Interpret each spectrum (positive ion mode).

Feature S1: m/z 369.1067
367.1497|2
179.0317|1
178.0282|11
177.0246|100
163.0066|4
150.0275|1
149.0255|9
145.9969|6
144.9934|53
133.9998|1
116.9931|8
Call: Formula candidates: C17H16F3N2O4+ (96% of fragment height). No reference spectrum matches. Retention 2.6 min.

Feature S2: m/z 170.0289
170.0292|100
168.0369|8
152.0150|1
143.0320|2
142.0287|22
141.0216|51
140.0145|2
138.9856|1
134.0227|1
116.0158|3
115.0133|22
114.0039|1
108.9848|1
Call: Reads as calcium adduct ion (CaC9H8N+). Estimated probability 0.57. Retention 2.6 min.

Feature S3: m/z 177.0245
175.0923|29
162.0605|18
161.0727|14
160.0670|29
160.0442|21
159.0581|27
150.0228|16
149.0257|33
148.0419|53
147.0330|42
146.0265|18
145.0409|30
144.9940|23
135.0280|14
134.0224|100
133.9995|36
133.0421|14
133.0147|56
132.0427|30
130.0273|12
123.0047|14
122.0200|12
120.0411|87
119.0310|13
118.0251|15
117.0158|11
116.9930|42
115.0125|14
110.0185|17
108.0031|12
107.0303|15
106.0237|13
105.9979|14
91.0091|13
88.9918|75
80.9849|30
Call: Reads as calcium adduct ion (CaC5H12NOCl+). Estimated probability 0.59. Retention 2.6 min.

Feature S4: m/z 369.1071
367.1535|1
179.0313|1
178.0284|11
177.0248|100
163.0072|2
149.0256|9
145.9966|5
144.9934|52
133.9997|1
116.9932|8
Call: Formula candidates: C17H16F3N2O4+ (97% of fragment height). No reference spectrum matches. Retention 2.6 min.

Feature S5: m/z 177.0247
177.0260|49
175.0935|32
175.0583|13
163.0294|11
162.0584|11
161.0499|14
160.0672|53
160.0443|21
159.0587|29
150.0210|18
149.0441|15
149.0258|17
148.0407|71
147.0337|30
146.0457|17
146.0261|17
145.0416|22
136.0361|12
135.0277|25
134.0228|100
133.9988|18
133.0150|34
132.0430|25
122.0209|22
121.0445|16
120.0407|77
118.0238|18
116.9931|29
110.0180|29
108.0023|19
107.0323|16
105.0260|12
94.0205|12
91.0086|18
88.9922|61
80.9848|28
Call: Reads as calcium adduct ion (CaC5H12NOCl+). Estimated probability 0.59. Retention 2.7 min.

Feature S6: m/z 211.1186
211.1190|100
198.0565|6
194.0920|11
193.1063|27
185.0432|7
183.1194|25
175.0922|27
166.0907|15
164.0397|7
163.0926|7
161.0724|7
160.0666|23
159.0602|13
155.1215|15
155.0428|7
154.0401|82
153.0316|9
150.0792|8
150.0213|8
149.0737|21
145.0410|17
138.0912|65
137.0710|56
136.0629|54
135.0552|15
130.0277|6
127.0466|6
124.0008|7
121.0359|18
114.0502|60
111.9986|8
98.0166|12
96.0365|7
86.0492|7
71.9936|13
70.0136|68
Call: Losses from the precursor: NH3 to 194.0920, H2O to 193.1063. Formula: undetermined. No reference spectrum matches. Retention 2.7 min.

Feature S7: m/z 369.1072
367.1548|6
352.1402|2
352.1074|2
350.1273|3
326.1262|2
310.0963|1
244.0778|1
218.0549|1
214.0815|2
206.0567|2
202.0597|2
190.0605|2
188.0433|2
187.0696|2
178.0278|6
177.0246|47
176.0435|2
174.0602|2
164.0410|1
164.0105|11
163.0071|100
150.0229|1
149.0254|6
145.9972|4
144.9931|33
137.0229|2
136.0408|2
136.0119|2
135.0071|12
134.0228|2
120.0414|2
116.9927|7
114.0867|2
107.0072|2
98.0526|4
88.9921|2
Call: Formula candidates: C17H16F3N2O4+ (87% of fragment height). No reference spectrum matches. Retention 2.7 min.

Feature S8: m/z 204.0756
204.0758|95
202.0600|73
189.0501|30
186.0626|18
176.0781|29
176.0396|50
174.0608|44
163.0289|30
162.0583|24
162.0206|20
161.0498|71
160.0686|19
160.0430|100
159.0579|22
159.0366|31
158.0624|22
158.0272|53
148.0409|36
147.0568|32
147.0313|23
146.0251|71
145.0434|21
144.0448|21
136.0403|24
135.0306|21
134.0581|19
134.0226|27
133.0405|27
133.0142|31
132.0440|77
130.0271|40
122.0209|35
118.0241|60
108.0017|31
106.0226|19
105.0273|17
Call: Reads as calcium adduct ion (CaC7H18NOS+). Estimated probability 0.52. Retention 3.2 min.

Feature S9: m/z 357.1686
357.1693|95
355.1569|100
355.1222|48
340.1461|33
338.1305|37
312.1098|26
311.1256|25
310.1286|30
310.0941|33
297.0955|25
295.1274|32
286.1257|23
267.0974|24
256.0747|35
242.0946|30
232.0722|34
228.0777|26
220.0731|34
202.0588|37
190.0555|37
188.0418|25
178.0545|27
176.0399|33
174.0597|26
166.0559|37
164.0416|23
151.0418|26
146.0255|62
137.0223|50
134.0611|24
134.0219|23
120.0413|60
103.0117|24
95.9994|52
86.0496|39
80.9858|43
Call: Losses from the precursor: C2H7N to 312.1098, C2H6O to 311.1256. Formula: undetermined. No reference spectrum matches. Retention 3.4 min.

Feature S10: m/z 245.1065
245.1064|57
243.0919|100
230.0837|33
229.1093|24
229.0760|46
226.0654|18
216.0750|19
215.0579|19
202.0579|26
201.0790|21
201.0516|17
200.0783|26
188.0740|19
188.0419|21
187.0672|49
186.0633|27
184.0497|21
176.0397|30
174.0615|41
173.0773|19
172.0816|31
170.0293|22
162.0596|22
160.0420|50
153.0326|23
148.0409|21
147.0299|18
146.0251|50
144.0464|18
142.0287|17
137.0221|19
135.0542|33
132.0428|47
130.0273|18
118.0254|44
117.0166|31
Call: Formula candidates: C9H17N4O2S+ (51% of fragment height). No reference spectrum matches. Retention 3.5 min.

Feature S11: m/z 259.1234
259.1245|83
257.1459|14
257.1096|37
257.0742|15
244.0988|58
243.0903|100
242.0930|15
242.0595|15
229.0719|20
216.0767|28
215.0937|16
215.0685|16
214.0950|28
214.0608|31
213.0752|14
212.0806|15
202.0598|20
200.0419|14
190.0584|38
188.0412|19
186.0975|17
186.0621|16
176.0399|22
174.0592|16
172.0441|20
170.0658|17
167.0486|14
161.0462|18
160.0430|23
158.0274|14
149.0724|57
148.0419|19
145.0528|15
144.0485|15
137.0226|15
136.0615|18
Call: Best ion formula, uncertain: C18H15N2+. Much of the strong signal is not assigned to this ion. Retention 3.6 min.

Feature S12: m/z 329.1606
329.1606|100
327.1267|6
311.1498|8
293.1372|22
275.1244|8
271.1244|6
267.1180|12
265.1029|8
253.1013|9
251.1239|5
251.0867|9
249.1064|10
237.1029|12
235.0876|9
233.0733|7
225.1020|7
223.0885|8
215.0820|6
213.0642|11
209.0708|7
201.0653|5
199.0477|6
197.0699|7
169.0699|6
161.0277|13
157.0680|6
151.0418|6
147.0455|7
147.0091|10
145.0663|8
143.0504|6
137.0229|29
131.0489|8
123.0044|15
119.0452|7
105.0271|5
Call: Losses from the precursor: H2O to 311.1498, 2 H2O to 293.1372. Formula: undetermined. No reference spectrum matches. Retention 3.6 min.

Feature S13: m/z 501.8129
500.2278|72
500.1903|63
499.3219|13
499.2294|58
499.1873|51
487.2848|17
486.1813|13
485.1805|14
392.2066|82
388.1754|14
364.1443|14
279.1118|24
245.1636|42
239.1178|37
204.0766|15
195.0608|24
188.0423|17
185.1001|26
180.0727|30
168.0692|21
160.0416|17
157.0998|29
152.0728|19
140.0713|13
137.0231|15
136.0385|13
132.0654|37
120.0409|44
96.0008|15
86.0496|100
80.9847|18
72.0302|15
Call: Small ions: 140.0713 C7H10NO2+, 132.0654 C5H10NO3+. Formula: undetermined. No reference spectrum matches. Retention 3.9 min.

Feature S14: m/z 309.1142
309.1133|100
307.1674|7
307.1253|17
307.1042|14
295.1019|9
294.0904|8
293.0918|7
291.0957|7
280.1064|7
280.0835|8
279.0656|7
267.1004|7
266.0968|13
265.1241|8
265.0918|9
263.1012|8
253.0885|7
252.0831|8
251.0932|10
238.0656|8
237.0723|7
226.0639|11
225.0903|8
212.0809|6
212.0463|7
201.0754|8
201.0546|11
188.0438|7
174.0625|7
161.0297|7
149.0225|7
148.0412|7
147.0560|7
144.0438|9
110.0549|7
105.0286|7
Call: Losses from the precursor: CO2 to 265.1241. Best ion formula, uncertain: C19H17O4+. A better scan would help confirm this. Retention 4.1 min.

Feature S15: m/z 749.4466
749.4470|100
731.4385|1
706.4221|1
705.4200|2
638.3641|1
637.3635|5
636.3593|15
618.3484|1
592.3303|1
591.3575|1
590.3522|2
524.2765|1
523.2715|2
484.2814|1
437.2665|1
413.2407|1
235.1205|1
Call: Formula: undetermined. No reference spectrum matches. Retention 4.4 min.

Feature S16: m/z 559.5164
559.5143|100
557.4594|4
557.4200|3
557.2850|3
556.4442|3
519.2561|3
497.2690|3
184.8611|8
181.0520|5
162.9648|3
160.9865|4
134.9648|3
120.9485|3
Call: Likely inorganic or metal-containing ion. A better scan would help confirm this. Estimated probability 0.75. Retention 7.4 min.

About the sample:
Listed for the study as a whole: Paenibacillus peoriae KCTC 3763, Pseudomonas fluorescens
Instrument: impact HD
Extract: 50% methanol in water
Time: day 1
Material: ground coffee culture extract
Data set: Paenibacillus and Pseudomonas | coffee culture | MS POS
MassIVE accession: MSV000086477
